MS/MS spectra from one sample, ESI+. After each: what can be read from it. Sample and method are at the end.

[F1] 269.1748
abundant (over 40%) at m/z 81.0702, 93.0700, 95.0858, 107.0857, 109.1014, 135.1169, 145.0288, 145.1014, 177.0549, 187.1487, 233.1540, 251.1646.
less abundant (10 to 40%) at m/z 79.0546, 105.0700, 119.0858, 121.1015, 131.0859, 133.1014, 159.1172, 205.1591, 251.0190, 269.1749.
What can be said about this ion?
Composition C15H25O4+; not identified further. Retention 9.0 min.
Peak formulas, by exact mass: m/z 79.0546 C6H7+; m/z 81.0702 C6H9+; m/z 93.0700 C7H9+; m/z 95.0858 C7H11+; m/z 105.0700 C8H9+; m/z 107.0857 C8H11+; m/z 109.1014 C8H13+; m/z 119.0858 C9H11+; m/z 121.1015 C9H13+; m/z 131.0859 C10H11+; m/z 133.1014 C10H13+; m/z 135.1169 C10H15+; m/z 145.1014 C11H13+; m/z 159.1172 C12H15+; m/z 187.1487 C14H19+ loss of CH6O4; m/z 205.1591 C14H21O+ loss of CH2O2 + H2O; m/z 233.1540 C15H21O2+ loss of 2 H2O; m/z 251.1646 C15H23O3+ loss of H2O; m/z 269.1749 precursor

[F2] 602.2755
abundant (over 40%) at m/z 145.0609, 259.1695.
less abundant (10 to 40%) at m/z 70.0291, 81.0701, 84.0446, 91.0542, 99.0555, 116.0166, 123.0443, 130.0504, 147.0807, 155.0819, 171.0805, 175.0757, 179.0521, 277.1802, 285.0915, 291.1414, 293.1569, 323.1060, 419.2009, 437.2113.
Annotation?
By mass alone: 155.0819 C7H11N2O2+, 145.0609 C5H9N2O3+, 130.0504 C5H8NO3+, 123.0443 C7H7O2+, 99.0555 C4H7N2O+, 91.0542 C7H7+, 84.0446 C4H6NO+, 81.0701 C6H9+, 70.0291 C3H4NO+. No formula scored well. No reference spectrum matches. Retention 9.1 min.

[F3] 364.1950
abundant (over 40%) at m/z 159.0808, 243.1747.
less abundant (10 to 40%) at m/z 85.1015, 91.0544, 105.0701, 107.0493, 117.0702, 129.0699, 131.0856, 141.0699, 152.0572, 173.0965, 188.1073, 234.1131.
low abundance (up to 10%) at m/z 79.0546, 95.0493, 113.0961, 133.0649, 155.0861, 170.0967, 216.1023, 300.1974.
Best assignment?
Ranked ion formulas (unconfirmed): C20H30NO3S+ 0.81. The first would be C20H29NO3S as [M+H]+. Assuming C20H30NO3S+: fragment formulas: 300.1974 C19H26NO2+, 243.1747 C17H23O+, 234.1131 C13H16NO3+, 216.1023 C13H14NO2+, 188.1073 C12H14NO+, 173.0965 C12H13O+, 170.0967 C12H12N+, 159.0808 C11H11O+, 155.0861 C12H11+, 141.0699 C11H9+, 133.0649 C9H9O+, 131.0856 C10H11+, 129.0699 C10H9+, 117.0702 C9H9+, 113.0961 C7H13O+, 107.0493 C7H7O+, 105.0701 C8H9+, 95.0493 C6H7O+, 91.0544 C7H7+, 85.1015 C6H13+, 79.0546 C6H7+. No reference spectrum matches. Retention 8.8 min.

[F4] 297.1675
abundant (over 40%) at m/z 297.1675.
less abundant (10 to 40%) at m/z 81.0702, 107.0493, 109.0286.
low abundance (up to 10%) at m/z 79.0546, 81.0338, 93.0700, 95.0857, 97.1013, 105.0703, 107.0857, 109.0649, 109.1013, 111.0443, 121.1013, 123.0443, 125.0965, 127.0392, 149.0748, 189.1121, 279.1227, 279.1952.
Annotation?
By mass alone: 125.0965 C8H13O+, 121.1013 C9H13+, 109.1013 C8H13+, 107.0857 C8H11+, 105.0703 C8H9+, 97.1013 C7H13+, 95.0857 C7H11+, 93.0700 C7H9+, 81.0702 C6H9+, 81.0338 C5H5O+, 79.0546 C6H7+. Ranked ion formulas (unconfirmed): C14H26NaO5+ 0.17. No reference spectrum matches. Retention 9.1 min.

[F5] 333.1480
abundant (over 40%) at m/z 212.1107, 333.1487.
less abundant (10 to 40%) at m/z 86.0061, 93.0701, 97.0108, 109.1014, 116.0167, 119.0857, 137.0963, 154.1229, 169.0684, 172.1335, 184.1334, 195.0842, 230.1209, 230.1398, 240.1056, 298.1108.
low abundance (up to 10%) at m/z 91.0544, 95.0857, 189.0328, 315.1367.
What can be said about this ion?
Likely formula C14H24N2O5S ([M+H]+, ion C14H25N2O5S+). Retention 9.0 min.
Possible structures for C14H24N2O5S [M+H]+ (probability): O=C(O)CCCCCCCC1NC(C(=O)NCC(=O)O)CS1 (in silico) 0.17; something else 0.83
Peak formulas, by exact mass: m/z 86.0061 C3H4NS+; m/z 91.0544 C7H7+; m/z 93.0701 C7H9+; m/z 95.0857 C7H11+; m/z 97.0108 C5H5S+; m/z 109.1014 C8H13+; m/z 116.0167 C4H6NOS+; m/z 119.0857 C9H11+; m/z 137.0963 C9H13O+; m/z 154.1229 C9H16NO+; m/z 169.0684 C9H13OS+; m/z 172.1335 C9H18NO2+; m/z 184.1334 C10H18NO2+; m/z 189.0328 C6H9N2O3S+; m/z 195.0842 C11H15OS+; m/z 212.1107 C11H18NOS+; m/z 230.1209 C11H20NO2S+; m/z 230.1398 C11H20NO4+; m/z 240.1056 C12H18NO2S+ loss of C2H7NO3; m/z 298.1108 C14H20NO4S+ loss of H2O + NH3; m/z 315.1367 C14H23N2O4S+ loss of H2O; m/z 333.1487 precursor

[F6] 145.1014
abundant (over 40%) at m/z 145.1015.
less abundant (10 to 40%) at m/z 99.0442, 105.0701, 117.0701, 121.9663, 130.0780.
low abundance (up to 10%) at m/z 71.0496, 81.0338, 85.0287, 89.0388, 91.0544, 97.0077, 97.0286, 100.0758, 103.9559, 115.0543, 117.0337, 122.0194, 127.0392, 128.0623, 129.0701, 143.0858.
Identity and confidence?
Best ion formula, uncertain: C11H13+. Retention 8.9 min.

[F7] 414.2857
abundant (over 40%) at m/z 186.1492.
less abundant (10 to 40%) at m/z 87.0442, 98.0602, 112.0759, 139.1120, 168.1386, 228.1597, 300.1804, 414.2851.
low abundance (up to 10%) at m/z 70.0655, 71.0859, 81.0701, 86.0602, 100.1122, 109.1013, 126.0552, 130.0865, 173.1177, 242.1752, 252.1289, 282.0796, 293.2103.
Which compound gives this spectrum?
Best ion formula, uncertain: C22H40NO6+. Retention 8.9 min.
Peak formulas, by exact mass: m/z 81.0701 C6H9+; m/z 86.0602 C4H8NO+; m/z 87.0442 C4H7O2+; m/z 98.0602 C5H8NO+; m/z 100.1122 C6H14N+; m/z 112.0759 C6H10NO+; m/z 126.0552 C6H8NO2+; m/z 130.0865 C6H12NO2+; m/z 139.1120 C9H15O+; m/z 168.1386 C10H18NO+; m/z 173.1177 C9H17O3+; m/z 186.1492 C10H20NO2+; m/z 228.1597 C12H22NO3+; m/z 293.2103 C18H29O3+; m/z 300.1804 C15H26NO5+; m/z 414.2851 precursor

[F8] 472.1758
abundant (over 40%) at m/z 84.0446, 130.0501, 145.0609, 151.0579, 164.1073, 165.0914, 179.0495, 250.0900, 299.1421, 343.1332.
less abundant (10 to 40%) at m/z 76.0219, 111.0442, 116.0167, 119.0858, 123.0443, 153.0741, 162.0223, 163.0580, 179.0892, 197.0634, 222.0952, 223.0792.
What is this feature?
Precursor loses C5H7NO3 to 343.1332. By mass alone: 164.1073 C10H14NO+, 145.0609 C5H9N2O3+, 130.0501 C5H8NO3+, 123.0443 C7H7O2+, 119.0858 C9H11+, 111.0442 C6H7O2+, 84.0446 C4H6NO+. Often a marker: 84.0446 (glutamate or glutamine fragment); isomers are possible. Ranked ion formulas (unconfirmed): C20H30N3O8S+ 0.22. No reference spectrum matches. Retention 9.0 min.

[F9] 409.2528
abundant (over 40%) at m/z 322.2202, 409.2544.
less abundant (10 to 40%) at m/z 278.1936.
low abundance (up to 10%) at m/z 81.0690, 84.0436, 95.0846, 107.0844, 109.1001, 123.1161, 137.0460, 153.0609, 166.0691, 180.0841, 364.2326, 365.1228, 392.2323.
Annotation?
Ranked ion formulas (unconfirmed): C22H37N2O3S+ 0.33. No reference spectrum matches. Retention 8.8 min.

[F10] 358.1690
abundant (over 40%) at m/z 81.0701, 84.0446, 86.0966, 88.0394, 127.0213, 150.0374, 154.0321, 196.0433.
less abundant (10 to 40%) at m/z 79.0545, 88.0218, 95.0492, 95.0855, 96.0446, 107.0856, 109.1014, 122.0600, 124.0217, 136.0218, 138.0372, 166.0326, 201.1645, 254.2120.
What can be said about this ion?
Best ion formula, uncertain: C17H28NO5S+. Retention 8.9 min.
Peak formulas, by exact mass: m/z 79.0545 C6H7+; m/z 81.0701 C6H9+; m/z 84.0446 C4H6NO+; m/z 86.0966 C5H12N+; m/z 88.0218 C3H6NS+; m/z 88.0394 C3H6NO2+; m/z 95.0492 C6H7O+; m/z 95.0855 C7H11+; m/z 96.0446 C5H6NO+; m/z 107.0856 C8H11+; m/z 109.1014 C8H13+; m/z 122.0600 C7H8NO+; m/z 124.0217 C6H6NS+; m/z 127.0213 C6H7OS+; m/z 136.0218 C7H6NS+; m/z 138.0372 C7H8NS+; m/z 150.0374 C8H8NS+; m/z 154.0321 C7H8NOS+; m/z 166.0326 C8H8NOS+; m/z 196.0433 C9H10NO2S+; m/z 201.1645 C15H21+; m/z 254.2120 C15H28NO2+

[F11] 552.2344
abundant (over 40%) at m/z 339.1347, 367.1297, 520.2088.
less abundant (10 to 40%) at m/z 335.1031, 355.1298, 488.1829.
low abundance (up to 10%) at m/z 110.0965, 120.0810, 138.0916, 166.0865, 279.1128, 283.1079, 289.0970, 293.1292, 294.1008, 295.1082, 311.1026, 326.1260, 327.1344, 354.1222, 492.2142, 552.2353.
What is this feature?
Likely formula C29H33N3O8 ([M+H]+, ion C29H34N3O8+). Retention 9.0 min.
Peak formulas, by exact mass: m/z 110.0965 C7H12N+; m/z 120.0810 C8H10N+; m/z 138.0916 C8H12NO+; m/z 166.0865 C9H12NO2+; m/z 279.1128 C17H15N2O2+; m/z 283.1079 C16H15N2O3+; m/z 289.0970 C18H13N2O2+; m/z 293.1292 C18H17N2O2+; m/z 311.1026 C17H15N2O4+; m/z 327.1344 C18H19N2O4+; m/z 335.1031 C19H15N2O4+; m/z 339.1347 C19H19N2O4+; m/z 355.1298 C19H19N2O5+; m/z 367.1297 C20H19N2O5+; m/z 488.1829 C27H26N3O6+ loss of C2H8O2; m/z 492.2142 C27H30N3O6+ loss of C2H4O2; m/z 520.2088 C28H30N3O7+ loss of CH4O; m/z 552.2353 precursor

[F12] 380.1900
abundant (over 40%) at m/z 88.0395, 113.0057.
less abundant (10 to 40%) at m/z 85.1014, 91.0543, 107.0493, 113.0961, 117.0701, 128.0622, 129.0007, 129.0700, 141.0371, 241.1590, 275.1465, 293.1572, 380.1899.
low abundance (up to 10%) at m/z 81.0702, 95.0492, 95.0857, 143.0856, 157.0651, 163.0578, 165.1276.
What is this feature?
Best ion formula, uncertain: C20H30NO4S+. Retention 8.9 min.
Peak formulas, by exact mass: m/z 81.0702 C6H9+; m/z 85.1014 C6H13+; m/z 88.0395 C3H6NO2+; m/z 91.0543 C7H7+; m/z 95.0492 C6H7O+; m/z 95.0857 C7H11+; m/z 107.0493 C7H7O+; m/z 113.0057 C5H5OS+; m/z 113.0961 C7H13O+; m/z 117.0701 C9H9+; m/z 128.0622 C10H8+•; m/z 129.0007 C5H5O2S+; m/z 129.0700 C10H9+; m/z 141.0371 C7H9OS+; m/z 143.0856 C11H11+; m/z 157.0651 C11H9O+; m/z 163.0578 C10H11S+; m/z 165.1276 C11H17O+; m/z 241.1590 C17H21O+; m/z 275.1465 C17H23OS+; m/z 293.1572 C17H25O2S+ loss of C3H5NO2; m/z 380.1899 precursor

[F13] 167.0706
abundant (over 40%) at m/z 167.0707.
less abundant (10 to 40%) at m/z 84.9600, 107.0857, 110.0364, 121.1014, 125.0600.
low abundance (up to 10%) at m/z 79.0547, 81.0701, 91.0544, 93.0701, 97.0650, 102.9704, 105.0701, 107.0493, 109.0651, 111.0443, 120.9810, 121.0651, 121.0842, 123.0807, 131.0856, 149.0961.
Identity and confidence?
Likely formula C9H10O3 ([M+H]+, ion C9H11O3+). Retention 9.0 min.
Peak formulas, by exact mass: m/z 79.0547 C6H7+ loss of C3H4O3; m/z 81.0701 C6H9+ loss of C3H2O3; m/z 91.0544 C7H7+ loss of C2H4O3; m/z 93.0701 C7H9+ loss of C2H2O3; m/z 97.0650 C6H9O+ loss of C3H2O2; m/z 105.0701 C8H9+ loss of CH2O3; m/z 107.0493 C7H7O+ loss of C2H4O2; m/z 109.0651 C7H9O+ loss of C2H2O2; m/z 110.0364 C6H6O2+•; m/z 111.0443 C6H7O2+ loss of C3H4O; m/z 121.0651 C8H9O+ loss of CH2O2; m/z 123.0807 C8H11O+ loss of CO2; m/z 125.0600 C7H9O2+ loss of C2H2O; m/z 167.0707 precursor

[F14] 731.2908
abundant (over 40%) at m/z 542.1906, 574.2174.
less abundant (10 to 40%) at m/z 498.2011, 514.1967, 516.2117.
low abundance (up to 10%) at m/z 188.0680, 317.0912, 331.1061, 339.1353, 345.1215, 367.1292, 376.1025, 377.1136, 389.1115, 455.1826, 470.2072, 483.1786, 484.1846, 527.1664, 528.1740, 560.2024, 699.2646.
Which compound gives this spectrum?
Ranked ion formulas (unconfirmed): C29H51N2O17S+ 0.49; C31H48N4O14P+ 0.49. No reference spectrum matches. Retention 9.0 min.

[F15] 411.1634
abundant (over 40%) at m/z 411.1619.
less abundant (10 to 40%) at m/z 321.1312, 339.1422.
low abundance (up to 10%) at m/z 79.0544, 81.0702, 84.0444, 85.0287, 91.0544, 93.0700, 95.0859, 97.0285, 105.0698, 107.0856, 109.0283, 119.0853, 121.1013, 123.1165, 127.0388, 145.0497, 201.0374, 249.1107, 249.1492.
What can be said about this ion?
Precursor loses C6H10O5 to 249.1107. By mass alone: 123.1165 C9H15+, 121.1013 C9H13+, 119.0853 C9H11+, 107.0856 C8H11+, 105.0698 C8H9+, 95.0859 C7H11+, 93.0700 C7H9+, 91.0544 C7H7+, 85.0287 C4H5O2+, 84.0444 C4H6NO+, 81.0702 C6H9+, 79.0544 C6H7+. Often a marker: 91.0544 (benzyl or tropylium); isomers are possible. Ranked ion formulas (unconfirmed): C18H28NaO9+ 0.10. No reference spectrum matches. Retention 8.9 min.

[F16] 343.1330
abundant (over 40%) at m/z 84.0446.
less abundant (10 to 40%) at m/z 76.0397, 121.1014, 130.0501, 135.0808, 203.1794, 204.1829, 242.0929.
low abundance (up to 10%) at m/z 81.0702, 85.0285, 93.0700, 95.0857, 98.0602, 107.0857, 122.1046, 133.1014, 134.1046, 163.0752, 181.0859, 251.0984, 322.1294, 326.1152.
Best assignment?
By mass alone: 135.0808 C9H11O+, 133.1014 C10H13+, 130.0501 C5H8NO3+, 121.1014 C9H13+, 107.0857 C8H11+, 98.0602 C5H8NO+, 95.0857 C7H11+, 93.0700 C7H9+, 85.0285 C4H5O2+, 84.0446 C4H6NO+, 81.0702 C6H9+, 76.0397 C2H6NO2+. Often a marker: 84.0446 (glutamate or glutamine fragment); isomers are possible. Ranked ion formulas (unconfirmed): C15H23N2O5S+ 0.12. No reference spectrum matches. Retention 9.0 min.

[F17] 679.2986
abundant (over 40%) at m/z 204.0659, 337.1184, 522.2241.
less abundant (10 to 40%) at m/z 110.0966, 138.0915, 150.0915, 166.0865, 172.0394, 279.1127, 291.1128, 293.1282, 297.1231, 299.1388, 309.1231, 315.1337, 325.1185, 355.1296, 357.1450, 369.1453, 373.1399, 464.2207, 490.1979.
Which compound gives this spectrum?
Tentatively Hv-NCC-1, COC(=O)C1C(=O)c2c([nH]c(Cc3[nH]c(C=O)c(C)c3CCO)c2C)C1c1[nH]c(CC2NC(=O)C(C(O)CO)=C2C)c(C)c1CCC(=O)O (C35H42N4O10, [M+H]+). Retention 8.9 min.
Possible structures for C35H42N4O10 [M+H]+ (probability): Hv-NCC-1, COC(=O)C1C(=O)c2c([nH]c(Cc3[nH]c(C=O)c(C)c3CCO)c2C)C1c1[nH]c(CC2NC(=O)C(C(O)CO)=C2C)c(C)c1CCC(=O)O 0.57; something else 0.43
Peak formulas, by exact mass: m/z 110.0966 C7H12N+; m/z 138.0915 C8H12NO+; m/z 150.0915 C9H12NO+; m/z 166.0865 C9H12NO2+; m/z 172.0394 C10H6NO2+; m/z 204.0659 C11H10NO3+; m/z 279.1127 C17H15N2O2+; m/z 291.1128 C18H15N2O2+; m/z 293.1282 C18H17N2O2+; m/z 297.1231 C17H17N2O3+; m/z 299.1388 C17H19N2O3+; m/z 309.1231 C18H17N2O3+; m/z 315.1337 C17H19N2O4+; m/z 325.1185 C18H17N2O4+; m/z 337.1184 C19H17N2O4+; m/z 355.1296 C19H19N2O5+; m/z 357.1450 C19H21N2O5+; m/z 369.1453 C20H21N2O5+; m/z 373.1399 C19H21N2O6+; m/z 490.1979 C27H28N3O6+; m/z 522.2241 C28H32N3O7+

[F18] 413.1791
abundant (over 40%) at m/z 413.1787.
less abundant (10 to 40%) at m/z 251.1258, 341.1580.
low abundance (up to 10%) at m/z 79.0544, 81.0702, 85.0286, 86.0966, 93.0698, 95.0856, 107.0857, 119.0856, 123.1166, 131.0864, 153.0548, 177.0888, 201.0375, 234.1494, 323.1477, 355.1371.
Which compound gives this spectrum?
Best ion formula, uncertain: C20H29O9+. A better scan would help confirm this. Retention 8.9 min.

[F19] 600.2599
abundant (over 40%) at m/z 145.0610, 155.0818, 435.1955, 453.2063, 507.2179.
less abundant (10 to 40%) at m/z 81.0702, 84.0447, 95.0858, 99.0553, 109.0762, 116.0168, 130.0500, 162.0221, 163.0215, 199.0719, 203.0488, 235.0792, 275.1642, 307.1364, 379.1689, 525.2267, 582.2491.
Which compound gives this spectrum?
Precursor loses H2O to 582.2491, C2H5NO2 to 525.2267. By mass alone: 155.0818 C7H11N2O2+, 145.0610 C5H9N2O3+, 130.0500 C5H8NO3+, 109.0762 C6H9N2+, 99.0553 C4H7N2O+, 95.0858 C7H11+, 84.0447 C4H6NO+, 81.0702 C6H9+. Often a marker: 84.0447 (glutamate or glutamine fragment); isomers are possible. No formula scored well. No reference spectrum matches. Retention 9.0 min.

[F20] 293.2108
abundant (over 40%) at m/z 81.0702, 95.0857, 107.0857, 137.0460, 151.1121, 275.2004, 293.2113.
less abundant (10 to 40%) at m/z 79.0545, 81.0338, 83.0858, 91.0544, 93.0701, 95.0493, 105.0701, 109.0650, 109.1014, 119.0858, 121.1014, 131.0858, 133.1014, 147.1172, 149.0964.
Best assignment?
Composition C18H29O3+; not identified further. Likely class: Fatty Acyls. Retention 9.0 min.
Peak formulas, by exact mass: m/z 79.0545 C6H7+; m/z 81.0338 C5H5O+; m/z 81.0702 C6H9+; m/z 83.0858 C6H11+; m/z 91.0544 C7H7+; m/z 93.0701 C7H9+; m/z 95.0493 C6H7O+; m/z 95.0857 C7H11+; m/z 105.0701 C8H9+; m/z 107.0857 C8H11+; m/z 109.0650 C7H9O+; m/z 109.1014 C8H13+; m/z 119.0858 C9H11+; m/z 121.1014 C9H13+; m/z 131.0858 C10H11+; m/z 133.1014 C10H13+; m/z 147.1172 C11H15+; m/z 149.0964 C10H13O+; m/z 151.1121 C10H15O+; m/z 275.2004 C18H27O2+ loss of H2O; m/z 293.2113 precursor

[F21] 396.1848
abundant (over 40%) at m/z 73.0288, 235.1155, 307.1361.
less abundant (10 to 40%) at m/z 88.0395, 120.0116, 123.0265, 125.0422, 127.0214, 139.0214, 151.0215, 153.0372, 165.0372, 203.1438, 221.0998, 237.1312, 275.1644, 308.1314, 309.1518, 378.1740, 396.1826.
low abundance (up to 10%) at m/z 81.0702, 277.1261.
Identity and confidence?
Tentatively latrunculin B, CC1=CC(=O)OC2CC(CCC(C)C=CCC1)OC(O)(C1CSC(=O)N1)C2 or a related isomer (C20H29NO5S, [M+H]+). A better scan would help confirm this. Retention 9.1 min.
Possible structures for C20H29NO5S [M+H]+ (probability): latrunculin B, CC1=CC(=O)OC2CC(CCC(C)C=CCC1)OC(O)(C1CSC(=O)N1)C2 0.32; something else 0.68
Peak formulas, by exact mass: m/z 73.0288 C3H5O2+; m/z 81.0702 C6H9+; m/z 88.0395 C3H6NO2+; m/z 120.0116 C3H6NO2S+; m/z 123.0265 C7H7S+; m/z 125.0422 C7H9S+; m/z 127.0214 C6H7OS+; m/z 139.0214 C7H7OS+; m/z 151.0215 C8H7OS+; m/z 153.0372 C8H9OS+; m/z 165.0372 C9H9OS+; m/z 203.1438 C14H19O+; m/z 221.0998 C13H17OS+; m/z 235.1155 C14H19OS+; m/z 237.1312 C14H21OS+; m/z 275.1644 C17H23O3+; m/z 277.1261 C16H21O2S+; m/z 307.1361 C17H23O3S+ loss of C3H7NO2; m/z 308.1314 C16H22NO3S+ loss of C4H8O2; m/z 309.1518 C17H25O3S+ loss of C3H5NO2; m/z 378.1740 C20H28NO4S+ loss of H2O; m/z 396.1826 precursor

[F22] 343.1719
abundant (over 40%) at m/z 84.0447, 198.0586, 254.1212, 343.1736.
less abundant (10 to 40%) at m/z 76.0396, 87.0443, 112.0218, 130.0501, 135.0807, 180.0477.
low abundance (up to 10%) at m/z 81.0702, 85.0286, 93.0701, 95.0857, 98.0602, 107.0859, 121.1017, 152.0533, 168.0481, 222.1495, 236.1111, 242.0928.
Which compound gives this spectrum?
By mass alone: 135.0807 C9H11O+, 130.0501 C5H8NO3+, 107.0859 C8H11+, 98.0602 C5H8NO+, 87.0443 C4H7O2+, 85.0286 C4H5O2+, 84.0447 C4H6NO+, 76.0396 C2H6NO2+. Often a marker: 84.0447 (glutamate or glutamine fragment); isomers are possible. No formula scored well. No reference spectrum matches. Retention 9.0 min.

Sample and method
Organism or sample type: Solanum lycopersicum
Instrument: Q Exactive
Preparation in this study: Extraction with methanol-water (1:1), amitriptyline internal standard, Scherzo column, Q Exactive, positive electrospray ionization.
Extract: methanol-water (1:1)
Material: Mesocarp
Method: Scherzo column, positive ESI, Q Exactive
Data set: Tomato Endophyte Positive Mode
Tags: Tomato, Endophyte
